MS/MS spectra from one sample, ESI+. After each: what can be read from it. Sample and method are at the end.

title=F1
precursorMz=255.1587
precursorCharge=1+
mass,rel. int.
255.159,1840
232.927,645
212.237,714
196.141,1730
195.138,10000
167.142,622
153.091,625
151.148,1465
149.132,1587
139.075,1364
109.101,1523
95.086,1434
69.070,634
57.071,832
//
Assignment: C14H23O4+; most likely C14H22O4 as [M+H]+. No structure assigned. Confidence 0.86. Retention time: 4.2 min.
Fragment ions: m/z 255.159 C14H23O4+ precursor; m/z 195.138 C12H19O2+; m/z 167.142 C11H19O+; m/z 153.091 C9H13O2+; m/z 151.148 C11H19+; m/z 149.132 C11H17+; m/z 139.075 C8H11O2+; m/z 109.101 C8H13+; m/z 95.086 C7H11+; m/z 69.070 C5H9+; m/z 57.071 C4H9+

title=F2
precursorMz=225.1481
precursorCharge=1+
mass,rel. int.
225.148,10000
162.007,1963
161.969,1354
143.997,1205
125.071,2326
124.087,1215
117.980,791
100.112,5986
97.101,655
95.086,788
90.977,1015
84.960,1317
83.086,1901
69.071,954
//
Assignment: The ion is C13H21O3+. This scan alone may not settle the call. Retention time: 4.2 min.

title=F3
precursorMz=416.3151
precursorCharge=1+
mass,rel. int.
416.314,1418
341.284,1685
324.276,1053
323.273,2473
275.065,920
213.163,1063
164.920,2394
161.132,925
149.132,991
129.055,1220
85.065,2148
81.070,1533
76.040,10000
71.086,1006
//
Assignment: [M+H-H2O]+ of C26H43NO4; probably Glycolithocholic acid, CC(CCC(=O)NCC(=O)O)C1CCC2C3CCC4CC(O)CCC4(C)C3CCC12C or a near isomer. Likely class: Steroids and steroid derivatives. Confidence 0.85. Retention time: 4.2 min.
Possible structures (probability): Glycolithocholic acid, CC(CCC(=O)NCC(=O)O)C1CCC2C3CCC4CC(O)CCC4(C)C3CCC12C as [M+H-H2O]+ (0.47); CC(CCC(=O)NCC(=O)O)C1CCC2C3CCC4CC=CCC4(C)C3CCC12C as [M+H]+ (in silico) (0.03); not listed (0.50)
Fragment ions: m/z 416.314 C26H42NO3+ precursor; m/z 341.284 C24H37O+; m/z 323.273 C24H35+; m/z 213.163 C16H21+; m/z 161.132 C12H17+; m/z 149.132 C11H17+; m/z 129.055 C6H9O3+; m/z 85.065 C5H9O+; m/z 81.070 C6H9+; m/z 76.040 C2H6NO2+; m/z 71.086 C5H11+

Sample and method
Source: Homo sapiens
Instrument: Q Exactive
Sample metadata: material: blood plasma
Project: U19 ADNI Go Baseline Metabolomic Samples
